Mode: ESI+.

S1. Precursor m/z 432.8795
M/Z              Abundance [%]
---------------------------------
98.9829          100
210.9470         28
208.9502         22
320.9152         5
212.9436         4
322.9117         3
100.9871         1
Reads as inorganic or metal-containing ion. Eluted at 83.2 min.

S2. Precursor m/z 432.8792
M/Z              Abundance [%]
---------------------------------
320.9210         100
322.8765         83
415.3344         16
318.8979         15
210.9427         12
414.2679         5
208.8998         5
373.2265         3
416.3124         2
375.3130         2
Reads as inorganic or metal-containing ion. This scan alone may not settle the call. Eluted at 84.2 min.

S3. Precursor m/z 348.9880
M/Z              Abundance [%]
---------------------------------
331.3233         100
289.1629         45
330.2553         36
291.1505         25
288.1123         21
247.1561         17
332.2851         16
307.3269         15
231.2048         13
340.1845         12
Reads as inorganic or metal-containing ion. This scan alone may not settle the call. Eluted at 82.7 min.

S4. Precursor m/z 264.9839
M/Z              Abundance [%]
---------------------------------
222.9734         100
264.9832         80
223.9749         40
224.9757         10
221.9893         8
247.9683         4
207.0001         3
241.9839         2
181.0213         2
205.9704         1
Reads as inorganic or metal-containing ion. Eluted at 80.1 min.

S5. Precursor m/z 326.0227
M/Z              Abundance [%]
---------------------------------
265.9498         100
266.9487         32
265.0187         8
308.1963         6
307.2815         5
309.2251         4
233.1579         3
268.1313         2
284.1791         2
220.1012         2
Reads as inorganic or metal-containing ion. Eluted at 81.0 min.

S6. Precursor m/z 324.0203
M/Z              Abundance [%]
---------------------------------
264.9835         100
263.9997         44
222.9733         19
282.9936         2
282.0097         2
Reads as inorganic or metal-containing ion. This scan alone may not settle the call. Eluted at 84.3 min.

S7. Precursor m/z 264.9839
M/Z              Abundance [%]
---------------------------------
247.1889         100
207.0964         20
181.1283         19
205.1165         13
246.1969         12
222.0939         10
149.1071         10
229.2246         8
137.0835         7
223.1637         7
Reads as inorganic or metal-containing ion. This scan alone may not settle the call. Eluted at 83.2 min.

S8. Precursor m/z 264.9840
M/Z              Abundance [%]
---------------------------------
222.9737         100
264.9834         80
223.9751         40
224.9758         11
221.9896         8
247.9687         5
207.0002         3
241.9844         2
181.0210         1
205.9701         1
Reads as inorganic or metal-containing ion. Eluted at 82.1 min.

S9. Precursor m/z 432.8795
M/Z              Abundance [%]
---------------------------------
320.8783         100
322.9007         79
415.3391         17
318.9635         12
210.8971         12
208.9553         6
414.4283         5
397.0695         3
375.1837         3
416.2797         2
Reads as inorganic or metal-containing ion. This scan alone may not settle the call. Eluted at 82.2 min.

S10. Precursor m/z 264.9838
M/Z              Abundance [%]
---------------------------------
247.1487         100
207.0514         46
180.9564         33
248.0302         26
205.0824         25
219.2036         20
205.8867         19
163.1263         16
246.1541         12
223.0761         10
Reads as inorganic or metal-containing ion. This scan alone may not settle the call. Eluted at 84.2 min.

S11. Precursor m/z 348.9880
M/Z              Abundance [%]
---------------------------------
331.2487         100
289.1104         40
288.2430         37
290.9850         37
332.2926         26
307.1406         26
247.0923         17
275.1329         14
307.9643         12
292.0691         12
Reads as inorganic or metal-containing ion. This scan alone may not settle the call. Eluted at 83.7 min.

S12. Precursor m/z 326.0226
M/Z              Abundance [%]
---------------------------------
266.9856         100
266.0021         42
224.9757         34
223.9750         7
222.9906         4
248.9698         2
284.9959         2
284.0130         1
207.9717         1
Reads as inorganic or metal-containing ion. Eluted at 83.1 min.

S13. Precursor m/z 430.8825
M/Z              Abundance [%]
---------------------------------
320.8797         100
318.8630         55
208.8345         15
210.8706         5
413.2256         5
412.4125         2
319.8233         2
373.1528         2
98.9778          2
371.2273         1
Reads as inorganic or metal-containing ion. This scan alone may not settle the call. Eluted at 80.6 min.

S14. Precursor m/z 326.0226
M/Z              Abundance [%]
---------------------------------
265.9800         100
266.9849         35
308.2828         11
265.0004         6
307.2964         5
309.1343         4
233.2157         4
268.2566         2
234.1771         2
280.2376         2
Reads as inorganic or metal-containing ion. This scan alone may not settle the call. Eluted at 80.0 min.

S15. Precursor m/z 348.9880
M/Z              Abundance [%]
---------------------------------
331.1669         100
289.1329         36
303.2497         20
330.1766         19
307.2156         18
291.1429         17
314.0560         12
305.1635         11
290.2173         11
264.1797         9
Reads as inorganic or metal-containing ion. This scan alone may not settle the call. Eluted at 80.7 min.

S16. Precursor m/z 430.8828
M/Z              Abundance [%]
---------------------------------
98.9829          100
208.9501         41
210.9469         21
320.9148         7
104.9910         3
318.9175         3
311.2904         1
Reads as inorganic or metal-containing ion. Eluted at 83.7 min.

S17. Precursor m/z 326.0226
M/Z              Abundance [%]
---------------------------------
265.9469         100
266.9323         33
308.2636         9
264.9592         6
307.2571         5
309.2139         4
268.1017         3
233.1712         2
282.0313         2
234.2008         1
Reads as inorganic or metal-containing ion. Eluted at 82.1 min.

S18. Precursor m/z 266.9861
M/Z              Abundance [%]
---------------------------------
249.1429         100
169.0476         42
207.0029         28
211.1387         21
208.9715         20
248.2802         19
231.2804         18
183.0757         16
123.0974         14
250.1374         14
Reads as inorganic or metal-containing ion. This scan alone may not settle the call. Eluted at 80.2 min.

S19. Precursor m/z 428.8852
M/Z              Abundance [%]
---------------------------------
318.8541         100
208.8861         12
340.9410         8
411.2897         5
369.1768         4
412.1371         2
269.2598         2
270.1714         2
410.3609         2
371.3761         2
Reads as inorganic or metal-containing ion. This scan alone may not settle the call. Eluted at 84.5 min.

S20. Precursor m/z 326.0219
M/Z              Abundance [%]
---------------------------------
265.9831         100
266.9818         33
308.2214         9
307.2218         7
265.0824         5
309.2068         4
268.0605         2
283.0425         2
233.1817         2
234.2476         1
Reads as inorganic or metal-containing ion. This scan alone may not settle the call. Eluted at 84.1 min.

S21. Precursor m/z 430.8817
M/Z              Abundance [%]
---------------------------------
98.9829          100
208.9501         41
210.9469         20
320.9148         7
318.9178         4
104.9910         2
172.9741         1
Reads as inorganic or metal-containing ion. Eluted at 81.6 min.

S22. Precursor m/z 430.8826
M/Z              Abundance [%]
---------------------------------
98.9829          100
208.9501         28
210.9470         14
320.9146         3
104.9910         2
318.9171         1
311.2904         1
Reads as inorganic or metal-containing ion. Eluted at 82.7 min.

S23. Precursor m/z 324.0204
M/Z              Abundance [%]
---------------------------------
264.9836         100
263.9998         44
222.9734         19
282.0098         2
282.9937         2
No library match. Candidate ion formulas, none certain: C10H14NO7S2+ 0.29. Mass differences fit C2H4O2 to 263.9998. Eluted at 83.3 min.

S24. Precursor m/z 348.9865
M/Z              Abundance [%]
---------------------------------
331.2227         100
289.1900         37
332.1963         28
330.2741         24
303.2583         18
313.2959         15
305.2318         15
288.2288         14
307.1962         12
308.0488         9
Reads as inorganic or metal-containing ion. This scan alone may not settle the call. Eluted at 81.8 min.

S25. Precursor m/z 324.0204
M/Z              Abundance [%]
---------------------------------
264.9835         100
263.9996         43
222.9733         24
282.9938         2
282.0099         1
Reads as inorganic or metal-containing ion. This scan alone may not settle the call. Eluted at 81.3 min.

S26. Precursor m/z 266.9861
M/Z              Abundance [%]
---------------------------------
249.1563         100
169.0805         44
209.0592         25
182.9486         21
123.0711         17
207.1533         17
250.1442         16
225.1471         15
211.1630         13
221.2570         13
Reads as inorganic or metal-containing ion. This scan alone may not settle the call. Eluted at 81.2 min.

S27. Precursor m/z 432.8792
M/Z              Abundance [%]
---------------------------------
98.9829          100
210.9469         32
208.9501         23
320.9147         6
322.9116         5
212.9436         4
Reads as inorganic or metal-containing ion. Eluted at 81.1 min.

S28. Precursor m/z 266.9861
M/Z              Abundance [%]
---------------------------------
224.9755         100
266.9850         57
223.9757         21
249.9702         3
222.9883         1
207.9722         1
Reads as inorganic or metal-containing ion. Eluted at 82.3 min.

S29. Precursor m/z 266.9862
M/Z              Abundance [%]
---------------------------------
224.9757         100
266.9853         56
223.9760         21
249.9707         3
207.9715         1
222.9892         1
Reads as inorganic or metal-containing ion. Eluted at 84.3 min.

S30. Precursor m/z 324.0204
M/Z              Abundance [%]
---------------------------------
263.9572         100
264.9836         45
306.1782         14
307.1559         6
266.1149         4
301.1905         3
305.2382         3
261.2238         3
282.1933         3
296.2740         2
Reads as inorganic or metal-containing ion. This scan alone may not settle the call. Eluted at 82.3 min.

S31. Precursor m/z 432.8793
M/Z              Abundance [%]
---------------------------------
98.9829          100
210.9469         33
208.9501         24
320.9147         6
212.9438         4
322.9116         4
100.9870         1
Reads as inorganic or metal-containing ion. Eluted at 80.1 min.

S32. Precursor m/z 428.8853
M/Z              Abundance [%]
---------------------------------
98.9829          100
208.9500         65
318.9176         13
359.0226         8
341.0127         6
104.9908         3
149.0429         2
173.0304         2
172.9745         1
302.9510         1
Reads as inorganic or metal-containing ion. Eluted at 82.3 min.

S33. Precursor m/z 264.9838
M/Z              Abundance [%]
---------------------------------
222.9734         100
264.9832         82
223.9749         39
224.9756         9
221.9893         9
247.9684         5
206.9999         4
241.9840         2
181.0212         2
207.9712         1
Reads as inorganic or metal-containing ion. Eluted at 81.1 min.

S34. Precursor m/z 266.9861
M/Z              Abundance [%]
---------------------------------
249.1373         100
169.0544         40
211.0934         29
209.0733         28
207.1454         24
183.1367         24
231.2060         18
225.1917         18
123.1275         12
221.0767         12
Reads as inorganic or metal-containing ion. This scan alone may not settle the call. Eluted at 83.3 min.

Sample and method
Source: Homo sapiens
Mass spectrometer: LTQ Orbitrap Velos
Strain: Calu-3
Treatment: mock infection
Extract: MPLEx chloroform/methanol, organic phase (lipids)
Time: 0 h
Material: cultured lung cells, lipid extract
Method: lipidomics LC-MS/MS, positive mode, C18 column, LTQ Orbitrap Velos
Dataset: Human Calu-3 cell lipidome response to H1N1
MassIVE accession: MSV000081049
